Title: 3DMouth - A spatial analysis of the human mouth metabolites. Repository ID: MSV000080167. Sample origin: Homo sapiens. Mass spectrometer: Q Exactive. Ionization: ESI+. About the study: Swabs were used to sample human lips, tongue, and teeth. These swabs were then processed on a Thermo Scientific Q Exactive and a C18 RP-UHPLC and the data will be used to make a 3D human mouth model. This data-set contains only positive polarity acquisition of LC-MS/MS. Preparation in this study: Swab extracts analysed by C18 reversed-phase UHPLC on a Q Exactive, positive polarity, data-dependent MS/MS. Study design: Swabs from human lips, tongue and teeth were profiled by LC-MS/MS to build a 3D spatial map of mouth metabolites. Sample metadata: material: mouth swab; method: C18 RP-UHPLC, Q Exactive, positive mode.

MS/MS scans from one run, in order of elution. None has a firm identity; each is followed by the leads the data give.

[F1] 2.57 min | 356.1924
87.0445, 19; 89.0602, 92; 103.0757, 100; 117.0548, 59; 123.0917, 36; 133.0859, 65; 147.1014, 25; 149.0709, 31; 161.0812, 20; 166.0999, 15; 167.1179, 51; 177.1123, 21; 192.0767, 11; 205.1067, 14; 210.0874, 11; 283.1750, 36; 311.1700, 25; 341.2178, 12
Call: Likely formula C14H26O9 ([M+NH4]+, ion C14H30NO9+). (p = 0.70).
Peaks: 87.0445: C4H7O2+; 89.0602: C4H9O2+; 103.0757: C5H11O2+; 117.0548: C5H9O3+; 147.1014: C7H15O3+; 161.0812: C7H13O4+; 177.1123: C8H17O4+; 205.1067: C9H17O5+; 283.1750: C12H27O7+ loss of C2H3NO2; 311.1700: C13H27O8+ loss of CH3NO

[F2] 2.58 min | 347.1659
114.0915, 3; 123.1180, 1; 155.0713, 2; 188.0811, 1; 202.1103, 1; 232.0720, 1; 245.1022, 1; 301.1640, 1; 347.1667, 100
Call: Best ion formula, uncertain: C14H28NaO8+. This ion alone may not settle the call. (p = 0.68).
Peaks: 123.1180: C9H15+; 301.1640: C13H26NaO6+ loss of CH2O2; 347.1667: C14H28NaO8+ precursor

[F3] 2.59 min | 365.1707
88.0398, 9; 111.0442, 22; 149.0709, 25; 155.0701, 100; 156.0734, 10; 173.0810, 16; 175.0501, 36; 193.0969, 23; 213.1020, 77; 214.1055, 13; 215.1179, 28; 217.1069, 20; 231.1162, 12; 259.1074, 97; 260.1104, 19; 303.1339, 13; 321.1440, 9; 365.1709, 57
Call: Likely formula C18H24N2O6 ([M+H]+, ion C18H25N2O6+). (p = 0.89).
Peaks: 88.0398: C3H6NO2+; 111.0442: C6H7O2+; 149.0709: C8H9N2O+; 173.0810: C8H13O4+; 175.0501: C9H7N2O2+; 193.0969: C10H13N2O2+; 213.1020: C13H13N2O+; 215.1179: C13H15N2O+; 217.1069: C10H17O5+; 259.1074: C14H15N2O3+; 303.1339: C16H19N2O4+ loss of C2H6O2; 321.1440: C16H21N2O5+ loss of C2H4O; 365.1709: C18H25N2O6+ precursor

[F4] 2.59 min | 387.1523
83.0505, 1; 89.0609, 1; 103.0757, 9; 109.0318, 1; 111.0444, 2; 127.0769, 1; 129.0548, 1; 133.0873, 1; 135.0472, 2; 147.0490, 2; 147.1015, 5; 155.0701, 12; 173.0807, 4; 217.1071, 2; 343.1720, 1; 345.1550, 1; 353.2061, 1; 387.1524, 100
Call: Best ion formula, uncertain: C18H24N2NaO6+. This ion alone may not settle the call. (p = 0.87).
Peaks: 83.0505: C5H7O+; 89.0609: C4H9O2+; 103.0757: C5H11O2+; 111.0444: C6H7O2+; 127.0769: C7H11O2+; 129.0548: C6H9O3+; 147.1015: C7H15O3+; 173.0807: C8H13O4+; 387.1524: C18H24N2NaO6+ precursor

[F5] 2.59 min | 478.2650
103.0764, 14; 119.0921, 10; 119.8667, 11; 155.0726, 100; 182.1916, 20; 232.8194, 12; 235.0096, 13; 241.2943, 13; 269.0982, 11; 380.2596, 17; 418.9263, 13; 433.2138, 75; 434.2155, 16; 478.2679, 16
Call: Best ion formula, uncertain: C20H41NNaO10+. This ion alone may not settle the call.

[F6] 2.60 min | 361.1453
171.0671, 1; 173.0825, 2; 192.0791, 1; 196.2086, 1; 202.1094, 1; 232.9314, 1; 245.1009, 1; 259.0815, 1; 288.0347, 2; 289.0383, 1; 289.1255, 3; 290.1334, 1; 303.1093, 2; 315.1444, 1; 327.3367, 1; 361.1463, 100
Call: Likely formula C14H26O9 ([M+Na]+, ion C14H26NaO9+). A better scan would help confirm this. (p = 0.70).
Candidates for C14H26O9 [M+Na]+, with the chance of each: 0.29 O=C(O)CCOCCOCCOCCOCCOCCC(=O)O; 0.71 not listed
Peaks: 171.0671: C8H11O4+; 173.0825: C8H13O4+; 289.1255: C11H22NaO7+ loss of C3H4O2; 315.1444: C13H24NaO7+ loss of CH2O2; 361.1463: C14H26NaO9+ precursor

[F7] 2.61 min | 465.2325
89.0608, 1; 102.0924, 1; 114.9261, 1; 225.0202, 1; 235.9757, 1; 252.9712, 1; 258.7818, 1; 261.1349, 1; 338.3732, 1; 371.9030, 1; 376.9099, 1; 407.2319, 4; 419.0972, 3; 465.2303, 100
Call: Composition C19H38NaO11+; not identified further. This ion alone may not settle the call.

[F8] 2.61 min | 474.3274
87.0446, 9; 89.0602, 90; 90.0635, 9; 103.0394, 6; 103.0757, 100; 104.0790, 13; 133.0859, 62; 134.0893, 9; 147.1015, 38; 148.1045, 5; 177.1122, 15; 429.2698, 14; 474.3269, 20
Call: Likely formula C21H44O10 ([M+NH4]+, ion C21H48NO10+). Class: Organooxygen compounds. A better scan would help confirm this. (p = 0.91).
Peaks: 87.0446: C4H7O2+; 89.0602: C4H9O2+; 103.0394: C4H7O3+; 103.0757: C5H11O2+; 147.1015: C7H15O3+; 177.1122: C8H17O4+; 429.2698: C19H41O10+ loss of C2H7N; 474.3269: C21H48NO10+ precursor

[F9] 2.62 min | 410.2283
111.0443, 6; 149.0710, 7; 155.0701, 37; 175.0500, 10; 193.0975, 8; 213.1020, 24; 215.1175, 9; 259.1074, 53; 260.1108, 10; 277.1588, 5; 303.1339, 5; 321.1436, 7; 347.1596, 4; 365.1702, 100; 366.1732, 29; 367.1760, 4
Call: Best ion formula, uncertain: C20H32N3O6+. (p = 0.53).
Peaks: 111.0443: C6H7O2+; 149.0710: C8H9N2O+; 175.0500: C9H7N2O2+; 193.0975: C10H13N2O2+; 213.1020: C13H13N2O+; 215.1175: C13H15N2O+; 321.1436: C16H21N2O5+ loss of C4H11NO; 347.1596: C18H23N2O5+ loss of C2H9NO; 365.1702: C18H25N2O6+ loss of C2H7N

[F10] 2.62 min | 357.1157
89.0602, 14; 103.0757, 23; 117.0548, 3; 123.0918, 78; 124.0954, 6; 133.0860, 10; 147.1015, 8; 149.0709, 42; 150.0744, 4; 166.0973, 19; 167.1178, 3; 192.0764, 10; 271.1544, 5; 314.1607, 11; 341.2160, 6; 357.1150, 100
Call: Fragments with one fitting formula: 89.0602 C4H9O2+. Commonly read as 89.0602 (polyethylene glycol unit), though other structures fit. No formula scored well. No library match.

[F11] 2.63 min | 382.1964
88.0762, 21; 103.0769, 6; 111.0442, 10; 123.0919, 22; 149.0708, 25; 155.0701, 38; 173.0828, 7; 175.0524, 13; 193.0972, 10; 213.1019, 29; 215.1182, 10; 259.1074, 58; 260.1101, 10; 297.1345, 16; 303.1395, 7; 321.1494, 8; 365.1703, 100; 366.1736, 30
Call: Mass differences fit NH3 to 365.1703. Fragments with one fitting formula: 103.0769 C5H11O2+, 88.0762 C4H10NO+. Ranked ion formulas (unconfirmed): C16H29N3NaO6+ (97% of fragment height). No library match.

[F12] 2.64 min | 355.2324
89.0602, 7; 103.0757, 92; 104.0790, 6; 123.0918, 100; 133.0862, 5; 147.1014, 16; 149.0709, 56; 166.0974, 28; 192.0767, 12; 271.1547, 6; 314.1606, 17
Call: Composition C16H35O8+; not identified further. Much of the strong signal is not assigned to this ion.

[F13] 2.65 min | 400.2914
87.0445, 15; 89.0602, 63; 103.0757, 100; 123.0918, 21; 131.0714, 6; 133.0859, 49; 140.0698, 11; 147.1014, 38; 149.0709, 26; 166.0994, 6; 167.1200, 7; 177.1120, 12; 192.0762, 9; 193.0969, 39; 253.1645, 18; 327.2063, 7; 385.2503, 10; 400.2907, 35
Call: Fragments with one fitting formula: 167.1200 C9H15N2O+, 89.0602 C4H9O2+, 87.0445 C4H7O2+. Commonly read as 89.0602 (polyethylene glycol unit), though other structures fit. No formula scored well. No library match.

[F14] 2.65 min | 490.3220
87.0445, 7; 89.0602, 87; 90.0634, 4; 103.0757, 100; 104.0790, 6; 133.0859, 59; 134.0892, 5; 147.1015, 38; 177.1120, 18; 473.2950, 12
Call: Likely COCCOCCOCCOCCOCCOCCOCCOCCOCCOCCO (C21H44O11, [M+NH4]+). Class: Organooxygen compounds. (p = 0.75).
Candidates for C21H44O11 [M+NH4]+, with the chance of each: 0.75 COCCOCCOCCOCCOCCOCCOCCOCCOCCOCCO; 0.25 not listed
Peaks: 87.0445: C4H7O2+; 89.0602: C4H9O2+; 103.0757: C5H11O2+ (piece *CCOCCOC); 147.1015: C7H15O3+ (piece *CCOCCOCCOC); 177.1120: C8H17O4+; 473.2950: C21H45O11+ loss of NH3

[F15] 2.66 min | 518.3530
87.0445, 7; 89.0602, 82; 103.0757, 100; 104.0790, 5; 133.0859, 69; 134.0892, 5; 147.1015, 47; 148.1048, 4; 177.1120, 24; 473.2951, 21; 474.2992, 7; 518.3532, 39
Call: Mass differences fit C2H7N to 473.2951. Fragments with one fitting formula: 89.0602 C4H9O2+, 87.0445 C4H7O2+. Commonly read as 89.0602 (polyethylene glycol unit), though other structures fit. No formula scored well. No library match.

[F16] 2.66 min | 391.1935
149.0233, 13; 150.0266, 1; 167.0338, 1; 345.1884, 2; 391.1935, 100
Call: Likely formula C16H32O9 ([M+Na]+, ion C16H32NaO9+). Class: Carboxylic acids and derivatives. This ion alone may not settle the call. (p = 0.84).
Peaks: 149.0233: C8H5O3+; 167.0338: C8H7O4+; 345.1884: C15H30NaO7+ loss of CH2O2; 391.1935: C16H32NaO9+ precursor

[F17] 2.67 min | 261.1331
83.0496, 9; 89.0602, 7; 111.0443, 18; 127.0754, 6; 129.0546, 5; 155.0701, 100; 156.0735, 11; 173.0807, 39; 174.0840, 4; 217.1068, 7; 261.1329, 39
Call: Reads as magnesium adduct ion (MgC12H19N3O2+). (p = 0.65)

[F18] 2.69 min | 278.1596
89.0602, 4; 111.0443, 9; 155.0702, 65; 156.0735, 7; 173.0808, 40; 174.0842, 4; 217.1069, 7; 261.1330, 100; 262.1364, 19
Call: [M+NH4]+ of C12H20O6; best candidate, uncertain: 1,4,7,10-tetraoxacyclohexadecane-11,16-dione, O=C1CCCCC(=O)OCCOCCOCCO1. (p = 0.61).
Candidates for C12H20O6 [M+NH4]+, with the chance of each: 0.61 1,4,7,10-tetraoxacyclohexadecane-11,16-dione, O=C1CCCCC(=O)OCCOCCOCCO1; 0.39 not listed
Peaks: 89.0602: C4H9O2+; 111.0443: C6H7O2+; 173.0808: C8H13O4+; 217.1069: C10H17O5+ loss of C2H7NO; 261.1330: C12H21O6+ loss of NH3

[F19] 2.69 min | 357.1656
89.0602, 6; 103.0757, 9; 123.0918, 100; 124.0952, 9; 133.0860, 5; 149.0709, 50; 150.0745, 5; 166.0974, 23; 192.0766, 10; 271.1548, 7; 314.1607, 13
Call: Best ion formula, uncertain: C17H21N6O3+. (p = 0.53).
Peaks: 103.0757: C5H11O2+; 123.0918: C7H11N2+; 149.0709: C8H9N2O+; 166.0974: C8H12N3O+; 192.0766: C9H10N3O2+; 314.1607: C16H20N5O2+ loss of HNCO

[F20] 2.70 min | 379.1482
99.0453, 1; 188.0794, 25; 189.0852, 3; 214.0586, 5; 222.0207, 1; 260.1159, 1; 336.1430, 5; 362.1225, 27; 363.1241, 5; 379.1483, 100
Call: Best ion formula, uncertain: C17H20N6NaO3+. (p = 0.61).
Peaks: 99.0453: C5H7O2+; 214.0586: C9H9N3NaO2+; 336.1430: C16H19N5NaO2+ loss of HNCO; 362.1225: C17H17N5NaO3+ loss of NH3; 379.1483: C17H20N6NaO3+ precursor

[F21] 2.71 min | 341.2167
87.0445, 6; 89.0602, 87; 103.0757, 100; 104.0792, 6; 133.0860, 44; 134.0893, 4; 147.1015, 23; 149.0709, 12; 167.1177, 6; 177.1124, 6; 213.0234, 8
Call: [M+H]+ of C15H32O8; a weak lead is COCCOCCOCCOCCOCCOCCOCCO or something close to it. Class: Organooxygen compounds. (p = 0.52).
Candidates for C15H32O8 [M+H]+, with the chance of each: 0.40 COCCOCCOCCOCCOCCOCCOCCO; 0.60 not listed
Peaks: 87.0445: C4H7O2+; 89.0602: C4H9O2+; 103.0757: C5H11O2+; 147.1015: C7H15O3+; 177.1124: C8H17O4+

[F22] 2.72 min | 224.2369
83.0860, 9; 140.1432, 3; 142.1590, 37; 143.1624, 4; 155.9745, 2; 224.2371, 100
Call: Likely formula C15H29N ([M+H]+, ion C15H30N+). Class: Organonitrogen compounds. (p = 0.81).
Peaks: 83.0860: C6H11+; 140.1432: C9H18N+ loss of C6H12; 142.1590: C9H20N+ loss of C6H10; 224.2371: C15H30N+ precursor

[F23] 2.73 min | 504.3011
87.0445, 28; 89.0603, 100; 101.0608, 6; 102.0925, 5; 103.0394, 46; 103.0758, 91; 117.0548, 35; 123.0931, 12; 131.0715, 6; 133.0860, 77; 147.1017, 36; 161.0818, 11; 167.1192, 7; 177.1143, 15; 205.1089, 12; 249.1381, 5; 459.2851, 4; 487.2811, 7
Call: Likely formula C21H42O12 ([M+NH4]+, ion C21H46NO12+). Class: Carboxylic acids and derivatives. (p = 0.72).
Candidates for C21H42O12 [M+NH4]+, with the chance of each: 0.21 COC(=O)COCCOCCOCCOCCOCCOCCOCCOCCOCCO; 0.79 not listed
Peaks: 87.0445: C4H7O2+; 89.0603: C4H9O2+; 101.0608: C5H9O2+; 103.0394: C4H7O3+; 103.0758: C5H11O2+; 117.0548: C5H9O3+; 131.0715: C6H11O3+; 147.1017: C7H15O3+; 161.0818: C7H13O4+; 177.1143: C8H17O4+; 205.1089: C9H17O5+; 459.2851: C20H43O11+ loss of CH3NO; 487.2811: C21H43O12+ loss of NH3

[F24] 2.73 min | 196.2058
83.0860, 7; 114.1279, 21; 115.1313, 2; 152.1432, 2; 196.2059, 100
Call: Likely N,N-Dicyclohexylmethylamine, CN(C1CCCCC1)C1CCCCC1 (C13H25N, [M+H]+). Class: Organonitrogen compounds. (p = 0.88).
Candidates for C13H25N [M+H]+, with the chance of each: 0.88 N,N-Dicyclohexylmethylamine, CN(C1CCCCC1)C1CCCCC1; 0.05 N-hept-6-enylcyclohexanamine, C=CCCCCCNC1CCCCC1; 0.07 not listed
Peaks: 83.0860: C6H11+ (piece *C1CCCCC1); 114.1279: C7H16N+ (piece *N(C)C1CCCCC1); 152.1432: C10H18N+ loss of C3H8; 196.2059: C13H26N+ precursor

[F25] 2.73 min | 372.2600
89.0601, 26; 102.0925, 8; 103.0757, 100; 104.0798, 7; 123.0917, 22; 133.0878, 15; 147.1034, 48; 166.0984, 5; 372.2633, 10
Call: Likely COCCOCCOCCOCCOCCOCCOCCOC (C16H34O8, [M+NH4]+). Class: Organooxygen compounds. (p = 0.77).
Candidates for C16H34O8 [M+NH4]+, with the chance of each: 0.77 COCCOCCOCCOCCOCCOCCOCCOC; 0.23 not listed
Peaks: 89.0601: C4H9O2+ (piece *COCCOC); 103.0757: C5H11O2+ (piece *CCOCCOC); 147.1034: C7H15O3+ (piece *CCOCCOCCOC); 372.2633: C16H38NO8+ precursor
